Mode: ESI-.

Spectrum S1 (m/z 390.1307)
128.0351	999	C5H6NO3-
228.1433	575
390.1315	491	C18H20N3O7- precursor
227.1402	374
114.0558	309	C5H8NO2-
146.0455	309	C5H8NO4-
229.1560	305
301.1768	205
372.1203	195	C18H18N3O6- (loss of H2O)
113.0356	142	C4H5N2O2-
115.0591	135
300.1651	119
102.0556	99	C4H8NO2-
130.0873	69	C6H12NO2-
261.0894	54
116.0505	53	C8H6N-
101.0244	43	C4H5O3-
Annotation: Ion formula probably C18H20N3O7-. Class: Carboxylic acids and derivatives. Retention time: 4.8 min. CE 30.

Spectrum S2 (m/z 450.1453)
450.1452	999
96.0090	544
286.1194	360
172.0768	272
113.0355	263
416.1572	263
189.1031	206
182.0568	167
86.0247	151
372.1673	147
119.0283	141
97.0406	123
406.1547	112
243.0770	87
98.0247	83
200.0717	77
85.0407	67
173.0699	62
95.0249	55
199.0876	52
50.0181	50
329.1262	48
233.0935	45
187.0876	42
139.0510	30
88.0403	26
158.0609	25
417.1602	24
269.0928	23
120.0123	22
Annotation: Losses from the precursor: H2S to 416.1572, CO2 to 406.1547. Retention time: 4.8 min. CE 30.

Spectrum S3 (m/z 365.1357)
365.1352	999	C17H21N2O7- precursor
215.0826	626	C12H11N2O2-
303.1346	418	C16H19N2O4- (loss of CH2O3)
237.1034	250	C15H13N2O-
225.1029	226	C14H13N2O-
86.0248	189	C3H4NO2-
183.0920	183	C12H11N2-
171.0928	172	C11H11N2-
92.0503	126	C6H6N-
116.0501	125	C8H6N-
167.0614	122	C11H7N2-
59.0138	96	C2H3O2-
89.0242	79	C3H5O3-
195.0928	74	C13H11N2-
71.0137	64	C3H3O2-
347.1266	64
181.0771	59	C12H9N2-
142.0659	56	C10H8N-
285.1253	51	C16H17N2O3- (loss of CH4O4)
130.0875	42	C6H12NO2-
227.0826	42	C13H11N2O2-
61.9883	40
169.0772	39	C11H9N2-
324.1598	32
153.0188	31	C7H5O4-
210.0939	30
216.0853	28
128.1200	28
92.0553	26
121.0285	26	C7H5O2-
197.1060	25
Annotation: Tentatively O=C(O)C1Cc2c([nH]c3ccccc23)C(C(O)C(O)C(O)C(O)CO)N1 or a related isomer (C17H22N2O7, [M-H]-). Retention time: 4.8 min. CE 30.
Possible structures for C17H22N2O7 [M-H]- (probability): O=C(O)C1Cc2c([nH]c3ccccc23)C(C(O)C(O)C(O)C(O)CO)N1, p=0.41; Tryptophan 2-C-mannoside, NC(Cc1c(C2OC(CO)C(O)C(O)C2O)[nH]c2ccccc12)C(=O)O, p=0.04; not listed, p=0.55

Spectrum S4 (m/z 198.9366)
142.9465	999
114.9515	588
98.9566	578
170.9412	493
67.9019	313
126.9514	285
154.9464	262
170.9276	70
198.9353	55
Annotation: Likely inorganic or metal-containing ion. Retention time: 4.8 min. CE 30.

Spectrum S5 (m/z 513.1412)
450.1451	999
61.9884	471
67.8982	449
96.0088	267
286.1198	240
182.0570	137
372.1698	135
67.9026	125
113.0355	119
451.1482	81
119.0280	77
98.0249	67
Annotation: No annotation. Retention time: 4.8 min. CE 30.

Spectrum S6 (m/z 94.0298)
94.0297	999	C5H4NO- precursor
66.0348	802	C4H4N- (loss of CO)
68.6692	108
Annotation: Likely formula C5H5NO ([M-H]-, ion C5H4NO-). This scan alone may not settle the call. Retention time: 4.8 min. CE 30.

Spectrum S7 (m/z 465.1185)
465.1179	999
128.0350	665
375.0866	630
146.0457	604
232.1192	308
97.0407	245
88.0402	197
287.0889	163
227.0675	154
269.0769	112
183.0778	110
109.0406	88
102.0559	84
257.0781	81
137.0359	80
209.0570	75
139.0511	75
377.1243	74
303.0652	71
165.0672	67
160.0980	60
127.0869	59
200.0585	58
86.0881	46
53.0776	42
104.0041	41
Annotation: Losses from the precursor: C6H10O5 to 303.0652. Candidate ion formulas, none certain: C19H22N4O8P- 0.46; C17H25N2O11S- 0.33. Retention time: 4.9 min. CE 30.

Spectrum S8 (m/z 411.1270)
118.0509	999	C4H8NO3- from *NC(C(=O)O)C(C)O
144.0301	436	C5H6NO4- from *C(=O)NC(C(=O)O)C(C)O
100.0040	405	C3H2NO3-
72.0091	140	C2H2NO2-
74.0247	92	C2H4NO2- glycinate
411.1254	42	C15H19N6O8- precursor
Annotation: Likely N6-Threonylcarbamoyladenosine, CC(O)C(NC(=O)Nc1ncnc2c1ncn2C1OC(CO)C(O)C1O)C(=O)O (C15H20N6O8, [M-H]-). Class: Purine nucleosides. Retention time: 4.9 min. CE 30.
Possible structures for C15H20N6O8 [M-H]- (probability): N6-Threonylcarbamoyladenosine, CC(O)C(NC(=O)Nc1ncnc2c1ncn2C1OC(CO)C(O)C1O)C(=O)O, p=0.86; not listed, p=0.14

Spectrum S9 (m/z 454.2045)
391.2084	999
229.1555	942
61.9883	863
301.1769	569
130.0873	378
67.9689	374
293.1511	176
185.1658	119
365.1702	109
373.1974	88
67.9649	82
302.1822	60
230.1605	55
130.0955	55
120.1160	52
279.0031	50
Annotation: Not annotated. Retention time: 4.9 min. CE 30.

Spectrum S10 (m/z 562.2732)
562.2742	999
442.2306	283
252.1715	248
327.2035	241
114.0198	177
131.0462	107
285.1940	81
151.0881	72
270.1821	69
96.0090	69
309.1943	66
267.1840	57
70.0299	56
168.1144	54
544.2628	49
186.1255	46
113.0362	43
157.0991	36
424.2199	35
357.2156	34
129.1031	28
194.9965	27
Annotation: Losses from the precursor: H2O to 544.2628. Retention time: 4.9 min. CE 30.

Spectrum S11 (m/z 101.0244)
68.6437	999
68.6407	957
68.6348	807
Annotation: Ion formula probably C4H5O3-. May be an in-source fragment. Some main peaks are unassigned, so the spectrum may be mixed. Retention time: 4.9 min. CE 30.

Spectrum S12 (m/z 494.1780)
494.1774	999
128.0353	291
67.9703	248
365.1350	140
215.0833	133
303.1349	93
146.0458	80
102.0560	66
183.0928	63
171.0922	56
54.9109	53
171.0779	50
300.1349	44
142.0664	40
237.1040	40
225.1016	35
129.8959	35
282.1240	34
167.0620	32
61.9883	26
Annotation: Losses from the precursor: C5H7NO3 to 365.1350. Retention time: 4.9 min. CE 30.

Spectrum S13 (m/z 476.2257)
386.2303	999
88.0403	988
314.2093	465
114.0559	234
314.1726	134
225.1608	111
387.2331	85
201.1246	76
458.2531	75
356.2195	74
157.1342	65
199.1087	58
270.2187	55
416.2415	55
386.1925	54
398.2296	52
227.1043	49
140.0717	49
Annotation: Candidate ion formulas, none certain: C20H34N3O10- 0.78. If right, neutral C20H35N3O10, [M-H]-. Under C20H34N3O10-: fragments: 398.2296 C19H32N3O6-, 386.2303 C18H32N3O6-, 386.1925 C17H28N3O7-, 356.2195 C17H30N3O5-, 314.2093 C15H28N3O4-, 314.1726 C14H24N3O5-, 270.2187 C14H28N3O2-, 227.1043 C10H15N2O4-, 225.1608 C12H21N2O2-, 201.1246 C9H17N2O3-, 199.1087 C9H15N2O3-, 157.1342 C8H17N2O-, 140.0717 C7H10NO2-, 114.0559 C5H8NO2-, 88.0403 C3H6NO2-. The spectrum may be mixed. Retention time: 4.9 min. CE 30.

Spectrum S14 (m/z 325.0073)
325.0069	999	C11H9N4O4S2- precursor
263.9763	170
306.9957	127	C11H7N4O3S2- (loss of H2O)
278.9655	71
262.9698	69
232.0055	62
291.9729	35
309.9840	31	C10H6N4O4S2-•
260.0013	24
154.0625	17
192.9779	15	C9H5OS2-
290.7293	13
248.9666	13
203.1722	13
Annotation: Ion formula probably C11H9N4O4S2-. Retention time: 5.0 min. CE 30.

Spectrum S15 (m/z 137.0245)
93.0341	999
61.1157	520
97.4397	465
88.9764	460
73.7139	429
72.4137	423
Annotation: The ion is C7H5O3-. This scan alone may not settle the call. Some main peaks are unassigned, so the spectrum may be mixed. Retention time: 5.0 min. CE 30.

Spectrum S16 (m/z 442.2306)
442.2301	999	C19H32N5O7- precursor
114.0195	259	C4H4NO3-
252.1714	253	C13H22N3O2-
131.0458	174	C4H7N2O3-
327.2033	161	C15H27N4O4-
186.1245	128	C8H16N3O2-
270.1816	124	C13H24N3O3-
168.1139	114	C8H14N3O-
151.0875	88	C8H11N2O-
68.0409	80
96.0088	68	C4H2NO2-
309.1930	64	C15H25N4O3-
70.0296	48	C3H4NO-
100.0764	41	C5H10NO-
113.0352	40	C4H5N2O2-
129.1030	39	C6H13N2O-
424.2177	34
157.0981	30	C7H13N2O2-
155.0818	20	C7H11N2O2-
283.1767	16
425.2200	16
195.1010	15
427.8391	14
139.0872	13	C7H11N2O-
184.9734	12
226.1205	12	C10H16N3O3-
149.9809	12
Annotation: Ion formula probably C19H32N5O7-. Retention time: 5.0 min. CE 30.

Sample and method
Acquired on: Thermo Scientific Q Exactive Plus
